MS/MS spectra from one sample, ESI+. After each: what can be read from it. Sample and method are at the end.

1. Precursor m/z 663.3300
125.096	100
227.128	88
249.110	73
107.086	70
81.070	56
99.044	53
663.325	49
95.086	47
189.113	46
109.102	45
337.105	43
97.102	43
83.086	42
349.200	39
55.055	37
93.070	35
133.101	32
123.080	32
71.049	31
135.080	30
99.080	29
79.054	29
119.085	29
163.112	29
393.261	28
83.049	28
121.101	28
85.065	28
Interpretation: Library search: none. No formula scored well. By mass alone: 133.101 C10H13+, 119.085 C9H11+, 109.102 C8H13+, 107.086 C8H11+, 97.102 C7H13+, 95.086 C7H11+, 93.070 C7H9+, 83.086 C6H11+, 81.070 C6H9+, 79.054 C6H7+, 55.055 C4H7+. It comes off at 230 s.

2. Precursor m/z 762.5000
227.128	100	C12H19O4+
125.096	58
189.112	47	C9H17O4+
97.101	37	C7H13+
393.262	32	C23H37O5+
415.234	24	C21H35O8+
397.223	21	C21H33O7+
399.238	20	C21H35O7+
107.086	16	C8H11+
109.101	14	C8H13+
171.102	14	C9H15O3+
245.139	14	C12H21O5+
228.132	14
83.086	13	C6H11+
67.055	13	C5H7+
81.070	12	C6H9+
55.055	12	C4H7+
277.217	12	C18H29O2+
153.091	12	C9H13O2+
93.070	9	C7H9+
95.086	9	C7H11+
111.080	8	C7H11O+
439.270	7	C24H39O7+
135.081	7	C9H11O+
89.060	7	C4H9O2+
569.331	7
135.117	6	C10H15+
381.232	6
Interpretation: Tentative composition C39H72NO13+. A better scan would help confirm this. (p = 0.72). It comes off at 231 s.

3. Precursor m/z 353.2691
261.221	100	C18H29O+ loss of C3H8O3
81.070	72	C6H9+
95.086	69	C7H11+
243.211	48	C18H27+
93.070	46	C7H9+
121.101	46
67.055	46	C5H7+
107.086	43	C8H11+
135.117	43	C10H15+
149.133	40	C11H17+
109.101	33	C8H13+
163.148	31	C12H19+
173.133	26	C13H17+
79.054	26	C6H7+
131.086	25	C10H11+
262.225	21
145.101	21	C11H13+
159.117	20	C12H15+
161.133	19	C12H17+
123.117	19	C9H15+
147.117	18	C11H15+
187.148	17	C14H19+
119.086	15	C9H11+
133.101	15	C10H13+
105.070	13	C8H9+
177.164	12	C13H21+
137.133	11	C10H17+
91.054	11	C7H7+
Interpretation: A weak lead: MG 18:3, C21H36O4, [M+H]+. (p = 0.57). It comes off at 231 s.

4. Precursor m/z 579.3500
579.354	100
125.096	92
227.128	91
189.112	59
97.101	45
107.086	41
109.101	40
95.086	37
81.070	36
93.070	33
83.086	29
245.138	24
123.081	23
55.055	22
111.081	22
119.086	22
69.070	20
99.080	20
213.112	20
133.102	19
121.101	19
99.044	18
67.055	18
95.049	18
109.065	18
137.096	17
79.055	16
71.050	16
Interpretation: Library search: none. Formula candidates: C32H51O9+ 0.15. By mass alone: 133.102 C10H13+, 119.086 C9H11+, 109.101 C8H13+, 107.086 C8H11+, 97.101 C7H13+, 95.086 C7H11+, 93.070 C7H9+, 83.086 C6H11+, 81.070 C6H9+, 79.055 C6H7+, 71.050 C4H7O+, 69.070 C5H9+, 67.055 C5H7+, 55.055 C4H7+. It comes off at 231 s.

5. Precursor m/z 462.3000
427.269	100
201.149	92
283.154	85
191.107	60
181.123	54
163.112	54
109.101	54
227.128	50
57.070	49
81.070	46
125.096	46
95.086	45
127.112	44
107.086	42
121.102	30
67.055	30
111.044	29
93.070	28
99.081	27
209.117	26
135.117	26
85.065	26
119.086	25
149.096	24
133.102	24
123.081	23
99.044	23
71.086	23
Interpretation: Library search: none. No formula scored well. By mass alone: 135.117 C10H15+, 133.102 C10H13+, 119.086 C9H11+, 109.101 C8H13+, 107.086 C8H11+, 95.086 C7H11+, 93.070 C7H9+, 81.070 C6H9+, 71.086 C5H11+, 67.055 C5H7+, 57.070 C4H9+. It comes off at 231 s.

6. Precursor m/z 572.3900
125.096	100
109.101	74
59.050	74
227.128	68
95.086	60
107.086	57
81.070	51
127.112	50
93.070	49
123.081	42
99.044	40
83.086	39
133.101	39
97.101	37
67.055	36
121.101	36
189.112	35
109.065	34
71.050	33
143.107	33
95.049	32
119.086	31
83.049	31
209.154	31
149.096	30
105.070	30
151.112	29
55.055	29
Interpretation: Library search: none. Formula candidates: C29H54N3O8+ 0.11. By mass alone: 133.101 C10H13+, 119.086 C9H11+, 109.101 C8H13+, 107.086 C8H11+, 105.070 C8H9+, 97.101 C7H13+, 95.086 C7H11+, 93.070 C7H9+, 83.086 C6H11+, 81.070 C6H9+, 71.050 C4H7O+, 67.055 C5H7+, 59.050 C3H7O+, 55.055 C4H7+. It comes off at 232 s.

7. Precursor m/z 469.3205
125.096	100
95.086	81	C7H11+
93.070	69	C7H9+
81.070	65	C6H9+
107.086	63	C8H11+
123.080	59
109.101	59	C8H13+
433.297	54	C23H45O5S+ loss of 2 H2O
109.065	52	C7H9O+
133.101	52	C10H13+
99.081	49	C6H11O+
99.044	47	C5H7O2+
83.086	45	C6H11+
89.060	44	C4H9O2+
111.080	43	C7H11O+
67.055	41	C5H7+
149.096	39	C10H13O+
95.049	39	C6H7O+
121.101	37
155.107	37	C9H15O2+
415.286	37	C23H43O4S+ loss of 3 H2O
135.080	37	C9H11O+
71.086	36	C5H11+
105.070	35	C8H9+
85.065	35	C5H9O+
97.065	35	C6H9O+
151.112	35	C10H15O+
119.086	34	C9H11+
Interpretation: Tentative composition C23H49O7S+. A better scan would help confirm this. (p = 0.74). It comes off at 232 s.
Ranked candidates for C23H48O7S [M+H]+: OCCOCCOCCOCCOCCOCCOCCCCCCCCCCCS 0.30; CCCCCCCCCCC(S)OCCOCCOCCOCCOCCOCCO 0.03; not listed 0.67

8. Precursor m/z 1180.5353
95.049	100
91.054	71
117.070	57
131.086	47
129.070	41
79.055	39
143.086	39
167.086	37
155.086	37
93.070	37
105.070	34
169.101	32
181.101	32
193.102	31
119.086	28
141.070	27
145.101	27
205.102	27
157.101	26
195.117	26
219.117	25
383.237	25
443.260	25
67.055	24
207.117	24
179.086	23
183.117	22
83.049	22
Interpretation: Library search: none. No formula scored well. By mass alone: 169.101 C13H13+, 157.101 C12H13+, 155.086 C12H11+, 145.101 C11H13+, 143.086 C11H11+, 141.070 C11H9+, 131.086 C10H11+, 129.070 C10H9+, 119.086 C9H11+, 117.070 C9H9+, 105.070 C8H9+, 93.070 C7H9+, 91.054 C7H7+, 79.055 C6H7+, 67.055 C5H7+. It comes off at 232 s.

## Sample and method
Species: Homo sapiens
Acquired on: Q Exactive
Material: arm skin swab
Time: day 7
Method: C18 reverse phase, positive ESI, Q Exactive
Extract: ethanol-water (9:1)
